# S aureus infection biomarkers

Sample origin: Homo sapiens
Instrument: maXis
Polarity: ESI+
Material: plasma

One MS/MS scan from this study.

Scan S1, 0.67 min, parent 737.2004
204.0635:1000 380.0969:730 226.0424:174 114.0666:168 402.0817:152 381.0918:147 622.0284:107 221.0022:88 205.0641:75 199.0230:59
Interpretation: Tentatively COc1cc(NC(C)=O)ccc1OC1OC(C(=O)O)C(O)C(O)C1O or a related isomer (C15H19NO9, [2M+Na]+). Class: Organooxygen compounds. This ion alone may not settle the call. (p = 0.61).
Annotated peaks: 221.0022 = C3H6N2NaO8+; 204.0635 = C9H11NNaO3+
